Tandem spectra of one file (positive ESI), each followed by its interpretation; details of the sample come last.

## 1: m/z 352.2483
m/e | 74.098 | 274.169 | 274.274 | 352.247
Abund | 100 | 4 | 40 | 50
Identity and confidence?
The ion is C20H34NO4+. This scan alone may not settle the call. Retention time: 9.6 min.

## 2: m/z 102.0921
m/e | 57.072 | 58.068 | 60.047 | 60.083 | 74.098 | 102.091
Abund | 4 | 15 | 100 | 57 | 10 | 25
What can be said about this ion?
Best ion formula, uncertain: C5H12NO+. Retention time: 9.6 min.

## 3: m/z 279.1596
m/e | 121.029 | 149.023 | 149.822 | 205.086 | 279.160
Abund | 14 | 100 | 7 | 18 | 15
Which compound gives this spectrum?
[M+H]+ of C16H22O4; probably Dibutyl phthalate, CCCCOC(=O)c1ccccc1C(=O)OCCCC or a near isomer. Class: Benzene and substituted derivatives. Confidence 0.79. Retention time: 9.6 min.
Chance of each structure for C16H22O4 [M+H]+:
0.79 Dibutyl phthalate, CCCCOC(=O)c1ccccc1C(=O)OCCCC
0.04 Diisobutyl phthalate, CC(C)COC(=O)c1ccccc1C(=O)OCC(C)C
0.17 other
Peaks:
279.160: precursor
205.086: C12H13O3+
149.023: C8H5O3+
121.029: C7H5O2+

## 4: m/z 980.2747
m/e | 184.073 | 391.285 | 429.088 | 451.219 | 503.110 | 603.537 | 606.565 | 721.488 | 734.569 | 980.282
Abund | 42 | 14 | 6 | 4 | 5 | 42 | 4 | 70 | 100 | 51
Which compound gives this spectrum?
Likely siloxane background ion. This scan alone may not settle the call. Confidence 0.93. Retention time: 9.7 min.

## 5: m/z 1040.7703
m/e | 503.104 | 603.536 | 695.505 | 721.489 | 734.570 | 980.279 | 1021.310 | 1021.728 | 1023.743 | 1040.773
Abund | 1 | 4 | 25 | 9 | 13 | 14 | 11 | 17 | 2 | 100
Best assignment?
Best ion formula, uncertain: C67H103NNaO6+. This ion alone may not settle the call. Retention time: 9.7 min.

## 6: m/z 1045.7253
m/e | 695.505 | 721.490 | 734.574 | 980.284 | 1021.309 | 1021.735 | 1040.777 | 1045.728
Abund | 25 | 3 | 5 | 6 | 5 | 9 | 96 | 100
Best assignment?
Best ion formula, uncertain: C69H98NaO6+. Retention time: 9.7 min.

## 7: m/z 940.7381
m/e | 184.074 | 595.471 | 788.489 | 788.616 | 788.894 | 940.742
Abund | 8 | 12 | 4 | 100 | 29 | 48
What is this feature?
A weak lead: PS 48:1, C54H104NO10P, [M+H-H2O]+. Confidence 0.63. Retention time: 9.7 min.
Peaks:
940.742: precursor
788.616: C44H87NO8P+
595.471: C32H68O7P+
184.074: C5H15NO4P+

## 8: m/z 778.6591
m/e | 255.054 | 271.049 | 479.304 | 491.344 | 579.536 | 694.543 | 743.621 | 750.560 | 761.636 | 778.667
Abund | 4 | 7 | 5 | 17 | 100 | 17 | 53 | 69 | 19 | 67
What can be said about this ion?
Neutral losses: NH3 to 761.636, H2O + NH3 to 743.621. No confident formula. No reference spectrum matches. Retention time: 9.7 min.

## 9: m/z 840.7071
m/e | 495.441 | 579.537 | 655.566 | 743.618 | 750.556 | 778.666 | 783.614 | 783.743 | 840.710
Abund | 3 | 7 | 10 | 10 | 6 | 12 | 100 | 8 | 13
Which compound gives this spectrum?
Best ion formula, uncertain: C53H94NO6+. This scan alone may not settle the call. Much of the strong signal is not assigned to this ion. Retention time: 9.7 min.

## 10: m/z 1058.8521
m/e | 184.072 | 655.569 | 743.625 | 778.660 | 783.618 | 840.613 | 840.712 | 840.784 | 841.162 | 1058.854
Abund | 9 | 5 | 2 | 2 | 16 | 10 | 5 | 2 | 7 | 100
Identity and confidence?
Best ion formula, uncertain: C64H117NO8P+. Retention time: 9.8 min.

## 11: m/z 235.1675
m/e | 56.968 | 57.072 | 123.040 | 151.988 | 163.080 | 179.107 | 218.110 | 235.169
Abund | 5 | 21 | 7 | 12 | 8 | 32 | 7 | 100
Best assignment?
Tentatively 3,5-Ditert-butyl-4-hydroxybenzaldehyde, CC(C)(C)c1cc(C=O)cc(C(C)(C)C)c1O or a related isomer (C15H22O2, [M+H]+). Retention time: 9.8 min.

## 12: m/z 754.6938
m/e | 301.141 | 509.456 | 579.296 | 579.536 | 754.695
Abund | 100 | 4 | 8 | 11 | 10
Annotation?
The ion is C46H92NO6+. This scan alone may not settle the call. Retention time: 9.8 min.

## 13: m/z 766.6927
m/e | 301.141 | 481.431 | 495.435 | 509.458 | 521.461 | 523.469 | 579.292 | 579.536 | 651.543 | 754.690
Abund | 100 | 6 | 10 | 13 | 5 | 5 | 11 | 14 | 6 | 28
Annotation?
The ion is C47H92NO6+. This scan alone may not settle the call. Retention time: 9.8 min.

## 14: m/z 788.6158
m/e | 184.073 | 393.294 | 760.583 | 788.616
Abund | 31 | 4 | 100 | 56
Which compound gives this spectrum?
Ion C44H87NO8P+, likely [M+H]+ of C44H86NO8P; structure open. Class: Glycerophospholipids. Confidence 0.94. Retention time: 9.9 min.
Peaks:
788.616: precursor
760.583: C42H83NO8P+
184.073: C5H15NO4P+

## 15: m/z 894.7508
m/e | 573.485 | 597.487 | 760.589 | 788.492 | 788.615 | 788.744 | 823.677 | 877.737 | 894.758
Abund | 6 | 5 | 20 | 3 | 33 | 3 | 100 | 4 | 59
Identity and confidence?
Ion C57H100NO6+, likely [M+NH4]+ of C57H96O6; structure open. Confidence 0.77. Retention time: 9.9 min.
Peaks:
894.758: precursor
823.677: C53H91O6+
597.487: C39H65O4+
573.485: C37H65O4+

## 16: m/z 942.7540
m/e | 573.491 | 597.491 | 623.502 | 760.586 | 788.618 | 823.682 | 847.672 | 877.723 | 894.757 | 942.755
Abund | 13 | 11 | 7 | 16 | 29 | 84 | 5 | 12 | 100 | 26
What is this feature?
Best ion formula, uncertain: C61H100NO6+. Class: Glycerolipids. This scan alone may not settle the call. Confidence 0.79. Retention time: 9.9 min.
Peaks:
942.755: precursor
877.723: C56H95NO6+•
788.618: C51H82NO5+
760.586: C49H78NO5+
623.502: C41H67O4+

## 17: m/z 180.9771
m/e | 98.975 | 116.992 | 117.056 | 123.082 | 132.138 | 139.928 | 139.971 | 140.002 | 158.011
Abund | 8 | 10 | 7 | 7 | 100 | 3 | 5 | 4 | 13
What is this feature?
Probably not a sample metabolite as such: iron adduct ion, FeC7H9S+. This scan alone may not settle the call. Confidence 0.71. Retention time: 9.9 min.

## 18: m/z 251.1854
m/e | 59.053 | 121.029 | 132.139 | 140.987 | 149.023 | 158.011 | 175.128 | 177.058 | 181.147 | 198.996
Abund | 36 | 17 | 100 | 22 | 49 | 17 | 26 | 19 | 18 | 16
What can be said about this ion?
Low-mass fragments fit 132.139 C7H18NO+. No confident formula. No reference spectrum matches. Retention time: 9.9 min.

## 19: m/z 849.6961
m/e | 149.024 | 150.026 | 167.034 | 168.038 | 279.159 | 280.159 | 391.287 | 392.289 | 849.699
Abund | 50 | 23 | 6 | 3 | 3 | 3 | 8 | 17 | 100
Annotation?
Best ion formula, uncertain: C53H94NaO6+. Retention time: 9.9 min.
Peaks:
849.699: precursor
391.287: C24H39O4+
279.159: C16H23O4+
167.034: C8H7O4+
149.024: C8H5O3+

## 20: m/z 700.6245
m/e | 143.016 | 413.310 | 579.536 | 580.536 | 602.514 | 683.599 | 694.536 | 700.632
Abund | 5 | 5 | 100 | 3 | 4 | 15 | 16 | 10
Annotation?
Ion C42H86NO4S+, likely [M+NH4]+ of C42H82O4S; structure open. This scan alone may not settle the call. Confidence 0.79. Retention time: 9.9 min.
Chance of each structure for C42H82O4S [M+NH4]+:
0.37 octadecyl 3-(3-octadecoxy-3-oxopropyl)sulfanylpropanoate, CCCCCCCCCCCCCCCCCCOC(=O)CCSCCC(=O)OCCCCCCCCCCCCCCCCCC
0.08 CC(C)CCCCCCCCCCCCCCCOC(=O)CCSCCC(=O)OCCCCCCCCCCCCCCCC(C)C
0.55 other
Peaks:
700.632: precursor
683.599: C42H83O4S+
602.514: C35H72NO4S+
579.536: C37H71O4+
143.016: C6H7O2S+

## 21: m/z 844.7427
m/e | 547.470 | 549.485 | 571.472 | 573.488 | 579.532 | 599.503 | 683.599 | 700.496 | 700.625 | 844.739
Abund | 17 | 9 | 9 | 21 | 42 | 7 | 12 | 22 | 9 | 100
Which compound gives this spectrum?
Best ion formula, uncertain: C53H98NO6+. Confidence 0.76. Retention time: 9.9 min.
Peaks:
844.739: precursor
700.625: C45H82NO4+
683.599: C45H79O4+
599.503: C39H67O4+
579.532: C37H71O4+
573.488: C37H65O4+
571.472: C37H63O4+
549.485: C35H65O4+
547.470: C35H63O4+

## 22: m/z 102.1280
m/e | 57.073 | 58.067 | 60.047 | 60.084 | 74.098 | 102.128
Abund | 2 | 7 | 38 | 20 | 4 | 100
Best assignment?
Best ion formula, uncertain: C6H16N+. Retention time: 10.0 min.

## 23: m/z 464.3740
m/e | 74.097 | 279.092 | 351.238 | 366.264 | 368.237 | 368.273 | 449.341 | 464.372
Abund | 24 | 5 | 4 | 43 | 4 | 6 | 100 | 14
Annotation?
Best ion formula, uncertain: C28H50NO4+. This scan alone may not settle the call. Much of the strong signal is not assigned to this ion. Retention time: 10.0 min.

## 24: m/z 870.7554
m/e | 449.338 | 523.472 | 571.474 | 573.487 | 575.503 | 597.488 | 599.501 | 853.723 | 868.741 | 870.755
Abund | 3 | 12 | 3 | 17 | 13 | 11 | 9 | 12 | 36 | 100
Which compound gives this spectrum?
The ion is C55H100NO6+. Class: Glycerolipids. Confidence 0.96. Retention time: 10.0 min.
Peaks:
870.755: precursor
599.501: C39H67O4+
597.488: C39H65O4+
575.503: C37H67O4+
573.487: C37H65O4+
571.474: C37H63O4+
523.472: C33H63O4+

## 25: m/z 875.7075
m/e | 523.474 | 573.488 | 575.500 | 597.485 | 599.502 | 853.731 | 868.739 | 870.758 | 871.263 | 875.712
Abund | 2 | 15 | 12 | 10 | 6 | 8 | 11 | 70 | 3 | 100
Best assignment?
Best ion formula, uncertain: C55H96NaO6+. Retention time: 10.0 min.

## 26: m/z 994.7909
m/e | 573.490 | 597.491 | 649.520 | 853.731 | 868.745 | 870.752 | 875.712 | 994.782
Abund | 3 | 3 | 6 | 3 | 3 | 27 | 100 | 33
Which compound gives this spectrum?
Best ion formula, uncertain: C65H104NO6+. This scan alone may not settle the call. Confidence 0.74. Retention time: 10.0 min.
Peaks:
994.782: precursor
649.520: C43H69O4+

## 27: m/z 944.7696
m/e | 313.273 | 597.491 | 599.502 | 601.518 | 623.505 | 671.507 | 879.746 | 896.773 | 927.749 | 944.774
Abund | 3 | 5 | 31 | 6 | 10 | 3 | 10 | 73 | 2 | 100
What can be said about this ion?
The ion is C61H102NO6+. Retention time: 10.1 min.

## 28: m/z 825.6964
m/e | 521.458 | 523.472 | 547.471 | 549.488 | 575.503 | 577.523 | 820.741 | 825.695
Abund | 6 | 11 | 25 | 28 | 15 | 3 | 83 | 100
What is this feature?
Best ion formula, uncertain: C51H94NaO6+. Retention time: 10.1 min.

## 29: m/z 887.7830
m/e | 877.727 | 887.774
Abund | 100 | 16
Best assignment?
Best ion formula, uncertain: C55H103N2O6+. This ion alone may not settle the call. Much of the strong signal is not assigned to this ion. Retention time: 10.2 min.

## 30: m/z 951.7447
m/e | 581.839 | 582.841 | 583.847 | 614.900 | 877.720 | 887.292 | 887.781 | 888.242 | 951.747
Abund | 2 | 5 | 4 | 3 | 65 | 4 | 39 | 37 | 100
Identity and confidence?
Best ion formula, uncertain: C63H99O6+. This scan alone may not settle the call. Retention time: 10.2 min.

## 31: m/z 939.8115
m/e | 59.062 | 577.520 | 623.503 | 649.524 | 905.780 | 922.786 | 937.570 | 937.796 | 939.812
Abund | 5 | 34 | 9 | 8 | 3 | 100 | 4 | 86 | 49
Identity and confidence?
Best ion formula, uncertain: C59H107N2O6+. This ion alone may not settle the call. Confidence 0.78. Retention time: 10.3 min.
Peaks:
939.812: precursor
922.786: C59H104NO6+
577.520: C37H69O4+

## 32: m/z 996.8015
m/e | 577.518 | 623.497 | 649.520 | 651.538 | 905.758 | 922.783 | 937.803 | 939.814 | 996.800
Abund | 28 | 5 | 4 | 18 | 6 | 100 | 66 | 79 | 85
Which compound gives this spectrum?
Best ion formula, uncertain: C65H106NO6+. Retention time: 10.3 min.

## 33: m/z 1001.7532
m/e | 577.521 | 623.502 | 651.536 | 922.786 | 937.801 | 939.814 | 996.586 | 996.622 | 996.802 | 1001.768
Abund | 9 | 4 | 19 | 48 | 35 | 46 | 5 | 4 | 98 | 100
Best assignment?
Best ion formula, uncertain: C65H102NaO6+. This ion alone may not settle the call. Much of the strong signal is not assigned to this ion. Retention time: 10.3 min.

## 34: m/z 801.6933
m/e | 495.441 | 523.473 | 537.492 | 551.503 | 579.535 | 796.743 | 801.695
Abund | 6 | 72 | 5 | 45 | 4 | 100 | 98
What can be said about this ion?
The ion is C49H94NaO6+. Class: Glycerolipids. This ion alone may not settle the call. Confidence 0.98. Retention time: 10.3 min.
Peaks:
801.695: precursor
537.492: C34H65O4+

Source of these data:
Sample: run type: pooled QC
Project: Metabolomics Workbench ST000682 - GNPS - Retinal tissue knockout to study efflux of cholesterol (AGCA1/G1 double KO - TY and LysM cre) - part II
